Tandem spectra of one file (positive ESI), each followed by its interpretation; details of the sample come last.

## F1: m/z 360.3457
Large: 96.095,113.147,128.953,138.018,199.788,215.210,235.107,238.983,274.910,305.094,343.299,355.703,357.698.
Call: Ion formula probably C21H46NO3+. This scan alone may not settle the call. RT 29.4 min.

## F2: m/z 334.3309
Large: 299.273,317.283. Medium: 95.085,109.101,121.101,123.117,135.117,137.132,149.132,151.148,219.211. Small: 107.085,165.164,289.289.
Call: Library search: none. No confident formula. By mass alone: 123.117 C9H15+, 121.101 C9H13+, 109.101 C8H13+, 95.085 C7H11+. RT 28.9 min.

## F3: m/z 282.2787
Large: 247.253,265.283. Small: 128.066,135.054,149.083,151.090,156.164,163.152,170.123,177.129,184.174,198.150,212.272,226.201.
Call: Ion formula probably C18H36NO+. Some main peaks are unassigned, so the spectrum may be mixed. RT 31.3 min.

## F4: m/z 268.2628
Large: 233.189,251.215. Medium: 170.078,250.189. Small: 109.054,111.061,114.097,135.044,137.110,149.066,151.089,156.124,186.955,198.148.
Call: Ion formula probably C17H34NO+. Some main peaks are unassigned, so the spectrum may be mixed. RT 31.4 min.

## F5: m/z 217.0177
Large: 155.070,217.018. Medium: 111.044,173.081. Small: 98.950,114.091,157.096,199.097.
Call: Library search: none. No confident formula. RT 28.8 min.

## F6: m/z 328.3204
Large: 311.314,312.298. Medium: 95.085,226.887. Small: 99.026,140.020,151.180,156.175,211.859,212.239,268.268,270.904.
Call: Ion formula probably C20H42NO2+. Some main peaks are unassigned, so the spectrum may be mixed. RT 27.9 min.

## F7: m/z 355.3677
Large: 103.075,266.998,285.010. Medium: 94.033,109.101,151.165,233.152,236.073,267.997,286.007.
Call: Likely siloxane background ion. RT 31.6 min.

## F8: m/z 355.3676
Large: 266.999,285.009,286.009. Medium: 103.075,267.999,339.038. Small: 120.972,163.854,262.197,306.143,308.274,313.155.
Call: Likely siloxane background ion. RT 30.0 min.

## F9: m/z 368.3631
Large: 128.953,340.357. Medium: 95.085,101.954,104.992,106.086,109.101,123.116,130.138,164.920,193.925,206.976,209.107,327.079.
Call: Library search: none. No confident formula. By mass alone: 109.101 C8H13+, 106.086 C4H12NO2+, 95.085 C7H11+. RT 30.2 min.

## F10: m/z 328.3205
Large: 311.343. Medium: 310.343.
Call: The ion is C20H42NO2+. Some main peaks are unassigned, so the spectrum may be mixed. RT 28.0 min.

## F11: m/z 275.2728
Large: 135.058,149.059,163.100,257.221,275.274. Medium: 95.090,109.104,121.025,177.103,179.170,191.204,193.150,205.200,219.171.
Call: The ion is C20H35+. This scan alone may not settle the call. Some main peaks are unassigned, so the spectrum may be mixed. RT 30.1 min.

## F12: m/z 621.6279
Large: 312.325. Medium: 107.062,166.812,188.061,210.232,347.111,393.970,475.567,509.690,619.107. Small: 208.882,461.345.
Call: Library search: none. Candidate ion formulas, none certain: C40H81N2O2+ 0.13. RT 31.0 min.

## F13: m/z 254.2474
Large: 219.211 [C16H27+ (loss of H2O + NH3)],237.221 [C16H29O+ (loss of NH3)],254.247 [precursor]. Medium: 114.091 [C6H12NO+],135.117 [C10H15+]. Small: 95.085 [C7H11+],97.101 [C7H13+],109.101 [C8H13+],123.117 [C9H15+],128.107 [C7H14NO+],142.122 [C8H16NO+],149.132,156.138 [C9H18NO+ (loss of C7H14)],163.148.
Call: A weak lead: FA 16:1 amide, C16H31NO, [M+H]+. RT 30.2 min.

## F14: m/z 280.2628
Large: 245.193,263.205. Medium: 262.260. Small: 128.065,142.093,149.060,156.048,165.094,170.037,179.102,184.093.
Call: The ion is C18H34NO+. This scan alone may not settle the call. Some main peaks are unassigned, so the spectrum may be mixed. RT 28.1 min.

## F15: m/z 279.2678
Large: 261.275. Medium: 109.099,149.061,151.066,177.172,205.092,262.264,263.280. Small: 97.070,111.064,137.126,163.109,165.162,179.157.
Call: The ion is C19H35O+. This scan alone may not settle the call. Some main peaks are unassigned, so the spectrum may be mixed. RT 28.3 min.

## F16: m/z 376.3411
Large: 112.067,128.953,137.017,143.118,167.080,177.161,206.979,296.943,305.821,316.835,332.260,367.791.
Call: Ion formula probably C21H46NO4+. This scan alone may not settle the call. RT 30.6 min.

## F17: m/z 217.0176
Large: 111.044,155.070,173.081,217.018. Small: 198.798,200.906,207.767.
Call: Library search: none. No confident formula. By mass alone: 111.044 C6H7O2+. RT 30.4 min.

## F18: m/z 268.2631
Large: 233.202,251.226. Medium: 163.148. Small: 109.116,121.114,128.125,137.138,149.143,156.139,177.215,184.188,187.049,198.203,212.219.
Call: The ion is C17H34NO+. This scan alone may not settle the call. RT 28.7 min.

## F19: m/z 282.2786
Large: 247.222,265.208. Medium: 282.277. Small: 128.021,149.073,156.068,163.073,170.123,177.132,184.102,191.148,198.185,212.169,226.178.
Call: Ion formula probably C18H36NO+. Some main peaks are unassigned, so the spectrum may be mixed. RT 29.0 min.

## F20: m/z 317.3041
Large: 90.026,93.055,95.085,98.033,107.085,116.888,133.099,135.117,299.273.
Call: Likely formula C19H40O3 ([M+H]+, ion C19H41O3+). RT 28.5 min.

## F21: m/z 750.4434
Large: 750.444 [precursor]. Medium: 219.174 [C15H23O+],314.111 [C14H17N3NaO4+],370.173 [C18H25N3NaO4+],532.278. Small: 152.007 [C3H3N3NaO3+],184.073 [C10H11NNaO+],185.094 [C11H14NaO+],241.156 [C15H22NaO+],588.341.
Call: Likely formula C44H61N3O6 ([M+Na]+, ion C44H61N3NaO6+). RT 31.9 min.
Chance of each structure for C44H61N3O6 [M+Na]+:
CC(C)(C)c1cc(Cn2c(=O)n(Cc3cc(C(C)(C)C)c(O)c(C(C)(C)C)c3)c(=O)n(Cc3cc(C(C)(C)C)c(O)c(C(C)(C)C)c3)c2=O)ccc1O: 0.24
CCCCc1cc(O)ccc1Cn1c(=O)n(Cc2cc(CCCC)c(O)c(CCCC)c2)c(=O)n(Cc2cc(CCCC)c(O)c(CCCC)c2)c1=O: 0.03
something else: 0.73

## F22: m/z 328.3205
Large: 310.310 [C20H40NO+ (loss of H2O)],311.294 [C20H39O2+ (loss of NH3)],328.321 [precursor]. Medium: 95.085 [C7H11+],97.101 [C7H13+],109.101 [C8H13+],267.268 [C18H35O+ (loss of C2H7NO)]. Small: 111.117 [C8H15+],123.117 [C9H15+],137.133.
Call: Likely NAE 18:0, CCCCCCCCCCCCCCCCCC(=O)NCCO or a close isomer (C20H41NO2, [M+H]+). Class: Organonitrogen compounds. RT 28.0 min.
Chance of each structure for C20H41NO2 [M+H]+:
NAE 18:0, CCCCCCCCCCCCCCCCCC(=O)NCCO: 0.70
something else: 0.30

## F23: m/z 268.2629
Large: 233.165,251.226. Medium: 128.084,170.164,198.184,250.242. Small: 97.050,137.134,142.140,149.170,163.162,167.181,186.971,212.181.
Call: The ion is C17H34NO+. This scan alone may not settle the call. RT 29.8 min.

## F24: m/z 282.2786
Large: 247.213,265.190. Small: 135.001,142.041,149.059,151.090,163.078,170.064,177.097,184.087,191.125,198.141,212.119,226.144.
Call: Ion formula probably C18H36NO+. Some main peaks are unassigned, so the spectrum may be mixed. RT 30.2 min.

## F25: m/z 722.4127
Large: 213.125 [C13H18NaO+],532.278,722.413 [precursor]. Small: 191.143 [C13H19O+].
Call: Tentatively Antioxidant TH-1790, Cc1cc(C(C)(C)C)c(O)c(C)c1Cn1c(=O)n(Cc2c(C)cc(C(C)(C)C)c(O)c2C)c(=O)n(Cc2c(C)cc(C(C)(C)C)c(O)c2C)c1=O (C42H57N3O6, [M+Na]+). Class: Benzene and substituted derivatives. RT 30.2 min.
Chance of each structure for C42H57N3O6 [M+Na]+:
Antioxidant TH-1790, Cc1cc(C(C)(C)C)c(O)c(C)c1Cn1c(=O)n(Cc2c(C)cc(C(C)(C)C)c(O)c2C)c(=O)n(Cc2c(C)cc(C(C)(C)C)c(O)c2C)c1=O: 0.57
CCc1cc(Cn2c(=O)n(Cc3cc(CC)c(O)c(C(C)(C)C)c3)c(=O)n(Cc3cc(CC)c(O)c(C(C)(C)C)c3)c2=O)cc(C(C)(C)C)c1O: 0.04
CC(C)c1cc(Cn2c(=O)n(Cc3cc(C(C)C)c(O)c(C(C)C)c3)c(=O)n(Cc3cc(C(C)C)c(O)c(C(C)C)c3)c2=O)cc(C(C)C)c1O: 0.04
something else: 0.35

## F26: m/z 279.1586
Large: 95.085 [C7H11+],97.064 [C6H9O+],109.101 [C8H13+],149.023 [C8H5O3+],201.046,262.223. Medium: 97.101 [C7H13+],121.101 [C9H13+],135.118,136.910,169.958,261.201,261.209.
Call: Likely formula C16H22O4 ([M+H]+, ion C16H23O4+). Class: Benzene and substituted derivatives. RT 30.9 min.
Chance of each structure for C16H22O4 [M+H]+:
Dibutyl phthalate, CCCCOC(=O)c1ccccc1C(=O)OCCCC: 0.13
Octyl hydrogen phthalate, CCCCCCCCOC(=O)c1ccccc1C(=O)O: 0.03
something else: 0.84

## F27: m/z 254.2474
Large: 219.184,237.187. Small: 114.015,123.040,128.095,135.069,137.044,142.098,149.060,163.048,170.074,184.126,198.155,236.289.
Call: The ion is C16H32NO+. This scan alone may not settle the call. Some main peaks are unassigned, so the spectrum may be mixed. RT 29.1 min.

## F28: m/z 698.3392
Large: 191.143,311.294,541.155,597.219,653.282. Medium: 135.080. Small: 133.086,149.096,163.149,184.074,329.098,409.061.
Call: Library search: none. No confident formula. Neutral losses: C2H7N to 653.282. By mass alone: 135.080 C9H11O+. RT 28.5 min.

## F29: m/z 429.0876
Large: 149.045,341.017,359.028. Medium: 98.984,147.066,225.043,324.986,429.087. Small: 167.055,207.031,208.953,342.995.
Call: Likely siloxane background ion. RT 28.6 min.

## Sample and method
Source: Homo sapiens
Instrument: LTQ Orbitrap Velos
Sample: time: 3 hours; method: lipidomics, positive mode; material: Calu-3 2B4 cells; treatment: MERS-CoV delta4b mutant infection
Data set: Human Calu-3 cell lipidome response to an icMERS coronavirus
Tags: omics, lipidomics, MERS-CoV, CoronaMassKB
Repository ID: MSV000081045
